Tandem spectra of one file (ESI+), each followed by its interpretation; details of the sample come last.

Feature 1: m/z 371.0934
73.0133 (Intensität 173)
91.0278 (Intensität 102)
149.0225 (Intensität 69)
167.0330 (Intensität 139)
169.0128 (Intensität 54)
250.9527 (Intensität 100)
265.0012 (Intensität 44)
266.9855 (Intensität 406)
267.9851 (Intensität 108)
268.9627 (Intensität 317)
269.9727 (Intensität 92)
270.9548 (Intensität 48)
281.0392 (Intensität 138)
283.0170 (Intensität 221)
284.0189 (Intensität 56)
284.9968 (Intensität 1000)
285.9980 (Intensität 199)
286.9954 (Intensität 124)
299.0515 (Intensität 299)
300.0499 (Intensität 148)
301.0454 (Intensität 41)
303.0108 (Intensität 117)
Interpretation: Probably not a sample metabolite as such: iron adduct ion, FeC14H23N2O6+. A better scan would help confirm this. Confidence 0.65. tR 372 s.

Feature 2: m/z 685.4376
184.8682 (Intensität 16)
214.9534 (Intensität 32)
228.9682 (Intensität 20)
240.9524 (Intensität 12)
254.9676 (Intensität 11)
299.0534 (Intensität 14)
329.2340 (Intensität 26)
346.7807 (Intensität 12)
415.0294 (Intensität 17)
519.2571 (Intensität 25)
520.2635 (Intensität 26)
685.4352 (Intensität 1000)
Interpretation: Best ion formula, uncertain: C42H63NaO4P+. This ion alone may not settle the call. tR 397 s.

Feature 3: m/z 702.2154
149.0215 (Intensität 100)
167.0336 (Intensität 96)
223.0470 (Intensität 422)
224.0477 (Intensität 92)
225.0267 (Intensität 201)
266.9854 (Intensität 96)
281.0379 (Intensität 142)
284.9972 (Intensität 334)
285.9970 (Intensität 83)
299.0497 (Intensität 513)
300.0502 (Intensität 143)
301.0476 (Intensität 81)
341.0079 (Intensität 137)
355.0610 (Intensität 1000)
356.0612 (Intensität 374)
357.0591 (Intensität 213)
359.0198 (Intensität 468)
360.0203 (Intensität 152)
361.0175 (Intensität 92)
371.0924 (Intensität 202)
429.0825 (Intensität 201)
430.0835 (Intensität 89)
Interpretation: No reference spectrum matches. Candidate ion formulas, none certain: C32H36N3O15+ (score 0.10, explains 100%). tR 410 s.

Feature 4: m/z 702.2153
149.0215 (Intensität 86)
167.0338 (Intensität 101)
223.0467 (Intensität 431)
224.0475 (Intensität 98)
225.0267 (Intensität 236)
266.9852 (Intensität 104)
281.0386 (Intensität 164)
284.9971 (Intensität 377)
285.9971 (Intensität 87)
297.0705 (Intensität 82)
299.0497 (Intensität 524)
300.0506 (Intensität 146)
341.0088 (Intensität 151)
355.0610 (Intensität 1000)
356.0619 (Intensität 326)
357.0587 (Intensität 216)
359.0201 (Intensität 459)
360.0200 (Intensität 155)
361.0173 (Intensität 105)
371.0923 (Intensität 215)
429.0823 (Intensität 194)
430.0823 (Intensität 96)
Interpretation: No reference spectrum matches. Candidate ion formulas, none certain: C32H36N3O15+ (score 0.10, explains 100%). tR 411 s.

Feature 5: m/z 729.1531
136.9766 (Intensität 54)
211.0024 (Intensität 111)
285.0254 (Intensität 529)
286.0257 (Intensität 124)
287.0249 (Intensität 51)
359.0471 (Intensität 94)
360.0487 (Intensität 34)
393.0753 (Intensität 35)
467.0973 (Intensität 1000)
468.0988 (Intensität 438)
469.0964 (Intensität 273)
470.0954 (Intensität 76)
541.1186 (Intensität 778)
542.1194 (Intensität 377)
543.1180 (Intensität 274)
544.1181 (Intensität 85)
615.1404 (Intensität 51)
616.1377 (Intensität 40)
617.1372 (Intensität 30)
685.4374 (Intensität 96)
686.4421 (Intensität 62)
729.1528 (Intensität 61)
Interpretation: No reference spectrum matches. Candidate ion formulas, none certain: C34H33O16S+ (score 0.13, explains 90%). tR 412 s.

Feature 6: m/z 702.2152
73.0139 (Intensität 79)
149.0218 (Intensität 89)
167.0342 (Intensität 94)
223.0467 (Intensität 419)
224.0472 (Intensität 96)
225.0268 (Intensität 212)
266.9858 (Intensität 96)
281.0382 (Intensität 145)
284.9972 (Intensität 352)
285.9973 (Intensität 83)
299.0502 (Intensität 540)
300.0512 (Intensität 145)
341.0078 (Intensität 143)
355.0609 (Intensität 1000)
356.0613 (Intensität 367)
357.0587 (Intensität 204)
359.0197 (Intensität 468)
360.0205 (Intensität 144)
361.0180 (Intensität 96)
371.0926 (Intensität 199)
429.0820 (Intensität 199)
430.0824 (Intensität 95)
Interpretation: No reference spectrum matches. Candidate ion formulas, none certain: C32H36N3O15+ (score 0.10, explains 100%). tR 413 s.

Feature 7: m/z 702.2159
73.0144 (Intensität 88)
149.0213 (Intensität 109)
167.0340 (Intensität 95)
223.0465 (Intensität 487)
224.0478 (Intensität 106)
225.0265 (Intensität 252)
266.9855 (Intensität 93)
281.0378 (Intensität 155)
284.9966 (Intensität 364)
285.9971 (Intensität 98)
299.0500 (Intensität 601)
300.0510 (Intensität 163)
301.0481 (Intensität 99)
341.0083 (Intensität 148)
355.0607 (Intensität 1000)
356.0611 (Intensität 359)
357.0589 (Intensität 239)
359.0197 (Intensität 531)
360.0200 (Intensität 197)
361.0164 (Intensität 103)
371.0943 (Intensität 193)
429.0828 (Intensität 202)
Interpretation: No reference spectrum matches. Candidate ion formulas, none certain: C32H36N3O15+ (score 0.10, explains 100%). tR 414 s.

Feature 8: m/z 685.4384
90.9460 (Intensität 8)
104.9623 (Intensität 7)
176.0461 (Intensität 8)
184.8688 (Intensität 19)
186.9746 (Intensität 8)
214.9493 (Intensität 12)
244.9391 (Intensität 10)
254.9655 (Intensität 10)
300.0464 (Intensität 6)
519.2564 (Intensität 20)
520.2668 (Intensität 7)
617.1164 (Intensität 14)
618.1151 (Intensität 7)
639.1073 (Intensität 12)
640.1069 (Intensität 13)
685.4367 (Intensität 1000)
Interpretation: Best ion formula, uncertain: C42H63NaO4P+. This ion alone may not settle the call. tR 418 s.

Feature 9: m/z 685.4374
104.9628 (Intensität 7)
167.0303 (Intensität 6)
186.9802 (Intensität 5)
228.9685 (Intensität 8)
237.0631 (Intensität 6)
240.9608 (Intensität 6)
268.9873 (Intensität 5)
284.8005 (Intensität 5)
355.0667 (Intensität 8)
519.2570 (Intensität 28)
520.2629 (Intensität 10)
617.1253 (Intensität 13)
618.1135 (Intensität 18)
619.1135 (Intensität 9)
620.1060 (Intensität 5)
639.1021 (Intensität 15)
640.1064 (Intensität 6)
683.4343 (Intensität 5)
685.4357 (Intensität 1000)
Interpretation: The ion is C42H63NaO4P+. This ion alone may not settle the call. tR 421 s.

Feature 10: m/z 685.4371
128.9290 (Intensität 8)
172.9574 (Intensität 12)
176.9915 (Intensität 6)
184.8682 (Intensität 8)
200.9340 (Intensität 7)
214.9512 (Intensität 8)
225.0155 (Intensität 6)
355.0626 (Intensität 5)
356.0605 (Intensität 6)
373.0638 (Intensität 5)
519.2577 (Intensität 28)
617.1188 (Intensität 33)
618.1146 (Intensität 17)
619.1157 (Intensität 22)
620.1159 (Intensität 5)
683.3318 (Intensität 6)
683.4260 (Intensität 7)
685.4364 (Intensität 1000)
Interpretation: The ion is C42H63NaO4P+. This ion alone may not settle the call. tR 426 s.

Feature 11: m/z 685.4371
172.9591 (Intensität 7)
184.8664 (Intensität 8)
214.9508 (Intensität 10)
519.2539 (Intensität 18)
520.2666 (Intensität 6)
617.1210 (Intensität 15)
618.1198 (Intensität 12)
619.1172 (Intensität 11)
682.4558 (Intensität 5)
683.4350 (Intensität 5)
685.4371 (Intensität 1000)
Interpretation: The ion is C42H63NaO4P+. This ion alone may not settle the call. tR 427 s.

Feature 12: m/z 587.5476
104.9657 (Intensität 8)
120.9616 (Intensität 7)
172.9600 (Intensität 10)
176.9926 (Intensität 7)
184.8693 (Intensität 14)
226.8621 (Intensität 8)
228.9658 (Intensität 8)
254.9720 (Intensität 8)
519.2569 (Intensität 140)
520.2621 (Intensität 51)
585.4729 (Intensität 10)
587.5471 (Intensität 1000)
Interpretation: Likely inorganic or metal-containing ion. A better scan would help confirm this. Confidence 0.78. tR 428 s.

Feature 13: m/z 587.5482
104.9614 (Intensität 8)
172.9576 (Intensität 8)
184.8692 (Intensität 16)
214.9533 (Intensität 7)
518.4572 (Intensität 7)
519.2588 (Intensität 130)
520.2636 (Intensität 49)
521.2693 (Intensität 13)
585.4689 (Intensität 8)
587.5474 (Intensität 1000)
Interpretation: Likely inorganic or metal-containing ion. A better scan would help confirm this. Confidence 0.78. tR 429 s.

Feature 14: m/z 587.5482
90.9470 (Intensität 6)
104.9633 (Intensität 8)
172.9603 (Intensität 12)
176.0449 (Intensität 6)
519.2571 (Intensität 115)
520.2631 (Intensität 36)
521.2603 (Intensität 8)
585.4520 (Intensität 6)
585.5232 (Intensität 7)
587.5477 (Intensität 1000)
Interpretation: Likely inorganic or metal-containing ion. A better scan would help confirm this. Confidence 0.78. tR 438 s.

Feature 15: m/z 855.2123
223.0469 (Intensität 19)
225.0270 (Intensität 17)
299.0517 (Intensität 41) = C14H12NaO6+
300.0522 (Intensität 23)
301.0490 (Intensität 18)
355.0616 (Intensität 77)
356.0621 (Intensität 69)
357.0593 (Intensität 60)
358.0617 (Intensität 17)
359.0189 (Intensität 41)
360.0231 (Intensität 16)
361.0194 (Intensität 29) = C16H9O10+
371.0943 (Intensität 16) = C14H20NaO10+
372.0944 (Intensität 16)
373.0929 (Intensität 20) = C19H17O8+
431.0809 (Intensität 18)
721.1866 (Intensität 78) = C38H34NaO13+
722.1908 (Intensität 33)
723.1889 (Intensität 26)
811.3124 (Intensität 27)
811.5641 (Intensität 24)
855.2115 (Intensität 1000) = C42H40NaO18+ (precursor)
Interpretation: Best ion formula, uncertain: C42H40NaO18+. A better scan would help confirm this. Confidence 0.76. tR 448 s.

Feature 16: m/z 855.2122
223.0464 (Intensität 22)
284.9967 (Intensität 32)
286.9962 (Intensität 16)
299.0508 (Intensität 41)
300.0501 (Intensität 26)
301.0488 (Intensität 22)
355.0626 (Intensität 80) = C13H16NaO10+
356.0632 (Intensität 64)
357.0593 (Intensität 54)
358.0588 (Intensität 17)
359.0200 (Intensität 34)
360.0212 (Intensität 26)
361.0186 (Intensität 26) = C16H9O10+
371.0944 (Intensität 22) = C14H20NaO10+
373.0910 (Intensität 19)
429.0818 (Intensität 19) = C21H17O10+
431.0828 (Intensität 19)
721.1877 (Intensität 41) = C38H34NaO13+
722.1876 (Intensität 26) = C36H34O16+•
811.3126 (Intensität 20)
811.5620 (Intensität 21)
855.2116 (Intensität 1000) = C42H40NaO18+ (precursor)
Interpretation: Best ion formula, uncertain: C42H40NaO18+. A better scan would help confirm this. Confidence 0.86. tR 450 s.

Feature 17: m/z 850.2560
149.0224 (Intensität 73) = C8H5O3+
167.0346 (Intensität 68) = C8H7O4+
223.0471 (Intensität 237) = C10H9NO5+•
225.0279 (Intensität 97)
266.9866 (Intensität 67)
281.0395 (Intensität 121)
284.9981 (Intensität 175)
297.0714 (Intensität 78)
299.0506 (Intensität 363)
300.0511 (Intensität 97)
341.0094 (Intensität 109)
355.0619 (Intensität 1000)
356.0634 (Intensität 362)
357.0600 (Intensität 185) = C18H13O8+
359.0212 (Intensität 369)
360.0214 (Intensität 139) = C12H10NO12+
371.0936 (Intensität 297)
372.0942 (Intensität 104)
373.0880 (Intensität 88)
429.0836 (Intensität 212)
430.0838 (Intensität 95) = C13H20NO15+
445.1149 (Intensität 77)
Interpretation: Best ion formula, uncertain: C42H44NO18+. This ion alone may not settle the call. Confidence 0.86. tR 450 s.

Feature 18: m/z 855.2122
223.0474 (Intensität 33)
225.0279 (Intensität 16)
284.9976 (Intensität 31)
285.9973 (Intensität 16)
299.0503 (Intensität 54)
300.0505 (Intensität 27)
301.0477 (Intensität 26) = C17H10NaO4+
341.0096 (Intensität 16)
355.0618 (Intensität 111)
356.0625 (Intensität 84)
357.0598 (Intensität 83)
358.0605 (Intensität 20)
359.0207 (Intensität 50) = C11H12NaO12+
360.0211 (Intensität 30)
361.0189 (Intensität 23) = C16H9O10+
371.0927 (Intensität 32) = C23H15O5+
372.0943 (Intensität 21)
373.0900 (Intensität 27)
429.0832 (Intensität 21)
430.0837 (Intensität 18)
431.0819 (Intensität 22)
855.2123 (Intensität 1000) = C42H40NaO18+ (precursor)
Interpretation: Best ion formula, uncertain: C42H40NaO18+. A better scan would help confirm this. Confidence 0.86. tR 453 s.

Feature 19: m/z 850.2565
167.0348 (Intensität 72) = C8H7O4+
223.0473 (Intensität 205) = C10H9NO5+•
225.0276 (Intensität 85)
281.0386 (Intensität 96)
284.9973 (Intensität 220) = C6H7NO12+•
297.0708 (Intensität 76)
299.0505 (Intensität 354)
300.0512 (Intensität 98)
301.0486 (Intensität 62)
341.0085 (Intensität 105)
355.0614 (Intensität 1000)
356.0624 (Intensität 348)
357.0597 (Intensität 214) = C18H13O8+
359.0203 (Intensität 374)
360.0201 (Intensität 106) = C12H10NO12+
361.0193 (Intensität 71) = C16H9O10+
371.0936 (Intensität 278)
372.0944 (Intensität 110)
373.0846 (Intensität 72)
429.0834 (Intensität 236) = C21H17O10+
430.0844 (Intensität 93)
445.1148 (Intensität 75) = C22H21O10+
Interpretation: Best ion formula, uncertain: C42H44NO18+. This ion alone may not settle the call. Confidence 0.86. tR 453 s.

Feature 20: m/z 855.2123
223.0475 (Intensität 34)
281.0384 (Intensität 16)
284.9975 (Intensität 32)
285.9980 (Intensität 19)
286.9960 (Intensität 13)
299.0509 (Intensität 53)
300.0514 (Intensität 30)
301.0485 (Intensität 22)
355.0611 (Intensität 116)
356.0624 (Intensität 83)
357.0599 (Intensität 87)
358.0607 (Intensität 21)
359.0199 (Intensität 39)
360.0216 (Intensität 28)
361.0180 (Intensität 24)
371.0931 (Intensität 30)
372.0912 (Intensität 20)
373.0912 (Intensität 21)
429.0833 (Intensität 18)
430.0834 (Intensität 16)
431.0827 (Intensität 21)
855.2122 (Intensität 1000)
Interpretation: Best ion formula, uncertain: C42H40NaO18+. A better scan would help confirm this. Confidence 0.86. tR 455 s.

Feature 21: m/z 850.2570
167.0341 (Intensität 80) = C8H7O4+
223.0476 (Intensität 179) = C10H9NO5+•
225.0279 (Intensität 94)
266.9864 (Intensität 64)
281.0388 (Intensität 118)
284.9981 (Intensität 207)
297.0708 (Intensität 79)
299.0504 (Intensität 383)
300.0517 (Intensität 91)
301.0481 (Intensität 68)
341.0094 (Intensität 94)
355.0616 (Intensität 1000)
356.0627 (Intensität 365)
357.0599 (Intensität 214) = C18H13O8+
359.0202 (Intensität 344)
360.0218 (Intensität 117)
361.0188 (Intensität 72) = C16H9O10+
371.0932 (Intensität 291) = C23H15O5+
372.0941 (Intensität 103)
429.0826 (Intensität 221) = C21H17O10+
430.0839 (Intensität 97)
445.1154 (Intensität 77)
Interpretation: Best ion formula, uncertain: C42H44NO18+. This ion alone may not settle the call. Confidence 0.86. tR 455 s.

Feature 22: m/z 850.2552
149.0213 (Intensität 68)
223.0475 (Intensität 225) = C10H9NO5+•
225.0274 (Intensität 83)
281.0393 (Intensität 79)
284.9968 (Intensität 218) = C6H7NO12+•
297.0701 (Intensität 67)
299.0500 (Intensität 375)
300.0519 (Intensität 90)
341.0089 (Intensität 98)
355.0609 (Intensität 1000)
356.0617 (Intensität 349)
357.0597 (Intensität 225) = C18H13O8+
359.0201 (Intensität 367)
360.0210 (Intensität 94)
361.0166 (Intensität 98)
371.0939 (Intensität 307)
372.0938 (Intensität 107) = C15H18NO10+
373.0859 (Intensität 83)
429.0833 (Intensität 203) = C21H17O10+
430.0850 (Intensität 95)
431.0808 (Intensität 63) = C17H19O13+
445.1127 (Intensität 75) = C22H21O10+
Interpretation: Best ion formula, uncertain: C42H44NO18+. This ion alone may not settle the call. Confidence 0.84. tR 456 s.

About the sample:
Instrument: impact HD
Study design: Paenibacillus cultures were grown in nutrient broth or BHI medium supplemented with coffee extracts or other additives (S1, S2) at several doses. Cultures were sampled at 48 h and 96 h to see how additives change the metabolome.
Sample: run type: blank
Dataset: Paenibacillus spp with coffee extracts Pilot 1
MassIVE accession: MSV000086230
